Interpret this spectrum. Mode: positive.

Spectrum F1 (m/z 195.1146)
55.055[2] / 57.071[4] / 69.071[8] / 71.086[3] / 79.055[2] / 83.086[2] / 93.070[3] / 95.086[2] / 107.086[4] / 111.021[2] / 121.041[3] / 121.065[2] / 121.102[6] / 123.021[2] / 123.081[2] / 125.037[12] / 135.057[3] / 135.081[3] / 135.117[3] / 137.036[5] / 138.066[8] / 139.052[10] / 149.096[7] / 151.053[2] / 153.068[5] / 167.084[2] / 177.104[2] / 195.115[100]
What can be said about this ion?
Ion C8H20O3P+, likely [M+H]+ of C8H19O3P; structure open. Eluted at 7.1 min.
Ranked candidates for C8H19O3P [M+H]+: Octylphosphonic acid, CCCCCCCCP(=O)(O)O, p=0.12; none of these, p=0.88
Annotated peaks: m/z 195.115 precursor; m/z 167.084 C6H16O3P+ (loss of C2H4); m/z 153.068 C5H14O3P+ (loss of C3H6); m/z 151.053 C5H12O3P+ (loss of C3H8); m/z 139.052 C4H12O3P+ (loss of C4H8); m/z 137.036 C4H10O3P+ (loss of C4H10); m/z 125.037 C3H10O3P+ (loss of C5H10); m/z 123.021 C3H8O3P+ (loss of C5H12); m/z 111.021 C2H8O3P+ (loss of C6H12); m/z 107.086 C8H11+ (loss of H9O3P); m/z 95.086 C7H11+ (loss of CH9O3P); m/z 93.070 C7H9+ (loss of CH11O3P); m/z 83.086 C6H11+ (loss of C2H9O3P); m/z 79.055 C6H7+ (loss of C2H13O3P); m/z 71.086 C5H11+ (loss of C3H9O3P); m/z 69.071 C5H9+ (loss of C3H11O3P); m/z 57.071 C4H9+ (loss of C4H11O3P); m/z 55.055 C4H7+ (loss of C4H13O3P)

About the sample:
Source given for the study: environmental samples
Acquired on: Q Exactive
Study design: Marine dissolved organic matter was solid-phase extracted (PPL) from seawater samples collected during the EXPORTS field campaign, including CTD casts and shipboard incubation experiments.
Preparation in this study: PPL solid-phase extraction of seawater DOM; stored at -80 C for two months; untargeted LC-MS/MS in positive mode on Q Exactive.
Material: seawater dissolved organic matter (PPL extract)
Method: LC-MS/MS positive mode, Q Exactive
Setting: CTD cast seawater
Data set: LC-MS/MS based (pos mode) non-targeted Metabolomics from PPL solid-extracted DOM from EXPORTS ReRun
Tags: dom, EXPORTS, Marine Metabolomics
